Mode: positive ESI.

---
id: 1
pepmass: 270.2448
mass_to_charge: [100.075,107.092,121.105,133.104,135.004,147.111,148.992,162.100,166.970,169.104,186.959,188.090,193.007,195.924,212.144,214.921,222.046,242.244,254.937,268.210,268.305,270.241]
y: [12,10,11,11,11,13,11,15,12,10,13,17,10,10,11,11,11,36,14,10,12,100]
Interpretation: Best ion formula, uncertain: C16H32NO2+. A better scan would help confirm this. Much of the strong signal is not assigned to this ion. Retention 8.7 min.

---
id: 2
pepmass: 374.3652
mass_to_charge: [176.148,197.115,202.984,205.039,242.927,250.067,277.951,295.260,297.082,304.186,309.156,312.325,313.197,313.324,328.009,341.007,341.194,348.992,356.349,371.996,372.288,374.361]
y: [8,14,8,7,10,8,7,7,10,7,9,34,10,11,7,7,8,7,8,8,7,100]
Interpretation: Best ion formula, uncertain: C22H48NO3+. Retention 9.1 min.

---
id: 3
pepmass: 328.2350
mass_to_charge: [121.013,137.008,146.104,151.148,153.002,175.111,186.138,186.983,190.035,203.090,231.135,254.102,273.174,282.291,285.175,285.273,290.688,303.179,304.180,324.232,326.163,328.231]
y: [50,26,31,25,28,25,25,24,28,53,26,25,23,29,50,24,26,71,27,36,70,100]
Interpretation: Best ion formula, uncertain: C14H34NO7+. The call may need more than this one scan. Retention 9.8 min.

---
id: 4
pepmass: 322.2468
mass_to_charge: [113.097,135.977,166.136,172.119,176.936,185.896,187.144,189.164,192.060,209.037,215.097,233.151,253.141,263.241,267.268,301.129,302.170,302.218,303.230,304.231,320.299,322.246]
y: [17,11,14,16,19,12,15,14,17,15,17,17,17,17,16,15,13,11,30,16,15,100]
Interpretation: Best ion formula, uncertain: C20H33O3+. The selected precursor is its M+1 isotope peak. Retention 9.8 min.

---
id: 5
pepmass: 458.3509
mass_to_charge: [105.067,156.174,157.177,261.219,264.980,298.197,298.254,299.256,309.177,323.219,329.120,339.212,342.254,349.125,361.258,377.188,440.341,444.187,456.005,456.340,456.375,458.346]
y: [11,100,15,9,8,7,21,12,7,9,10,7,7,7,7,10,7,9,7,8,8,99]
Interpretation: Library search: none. No formula scored well. Small ions: 156.174 C10H22N+. Retention 10.5 min.

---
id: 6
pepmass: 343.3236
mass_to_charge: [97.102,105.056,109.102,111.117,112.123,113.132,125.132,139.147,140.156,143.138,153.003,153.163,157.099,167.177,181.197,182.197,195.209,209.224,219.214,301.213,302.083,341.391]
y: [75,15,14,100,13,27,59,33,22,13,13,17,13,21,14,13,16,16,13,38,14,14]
label: ["C7H13+","C4H9O3+","C8H13+","C8H15+",null,"C8H17+","C9H17+","C10H19+",null,null,null,"C11H21+",null,"C12H23+",null,null,"C14H27+","C15H29+",null,null,null,null]
Interpretation: Best ion formula, uncertain: C21H43O3+. Retention 12.3 min.

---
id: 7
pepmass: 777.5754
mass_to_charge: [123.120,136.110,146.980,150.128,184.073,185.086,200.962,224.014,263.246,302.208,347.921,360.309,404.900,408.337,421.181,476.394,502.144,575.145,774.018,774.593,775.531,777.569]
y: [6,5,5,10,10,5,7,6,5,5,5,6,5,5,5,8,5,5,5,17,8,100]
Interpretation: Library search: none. No formula scored well. Small ions: 150.128 C10H16N+. Retention 13.3 min.

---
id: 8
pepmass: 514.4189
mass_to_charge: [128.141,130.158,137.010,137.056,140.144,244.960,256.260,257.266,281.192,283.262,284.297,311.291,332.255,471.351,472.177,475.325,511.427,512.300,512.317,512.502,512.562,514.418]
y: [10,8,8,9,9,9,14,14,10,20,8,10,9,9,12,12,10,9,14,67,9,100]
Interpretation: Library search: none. No formula scored well. Small ions: 140.144 C9H18N+, 130.158 C8H20N+. Retention 13.5 min.

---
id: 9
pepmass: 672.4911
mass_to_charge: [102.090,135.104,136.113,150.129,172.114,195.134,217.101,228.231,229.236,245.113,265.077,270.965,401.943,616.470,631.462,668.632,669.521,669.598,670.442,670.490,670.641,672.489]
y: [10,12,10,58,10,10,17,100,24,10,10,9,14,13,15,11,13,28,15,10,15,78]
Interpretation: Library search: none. No formula scored well. Small ions: 150.129 C10H16N+, 136.113 C9H14N+. Retention 14.2 min.

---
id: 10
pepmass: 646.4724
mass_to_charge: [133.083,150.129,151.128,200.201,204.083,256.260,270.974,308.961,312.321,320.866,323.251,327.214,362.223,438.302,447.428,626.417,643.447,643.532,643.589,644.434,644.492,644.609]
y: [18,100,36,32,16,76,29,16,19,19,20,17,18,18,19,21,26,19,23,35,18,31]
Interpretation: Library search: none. No formula scored well. Small ions: 150.129 C10H16N+. Retention 14.3 min.

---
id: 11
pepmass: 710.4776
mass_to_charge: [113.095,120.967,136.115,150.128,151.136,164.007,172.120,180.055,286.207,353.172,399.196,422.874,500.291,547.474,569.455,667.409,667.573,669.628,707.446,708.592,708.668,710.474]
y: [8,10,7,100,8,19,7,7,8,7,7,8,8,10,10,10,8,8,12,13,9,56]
label: ["C7H13O+","C2H2O4P+",null,"C10H16N+",null,"C2H8NNaO4P+",null,null,null,null,null,null,null,null,null,null,null,null,null,null,null,"C37H70NNaO8P+ precursor"]
Interpretation: Tentatively the lipid PE 32:2 (C37H70NO8P, [M+Na]+). Retention 14.5 min.

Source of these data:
Sample origin: Veillonella oral taxon 158
Instrument: maXis
Material: biofilm extract
Study: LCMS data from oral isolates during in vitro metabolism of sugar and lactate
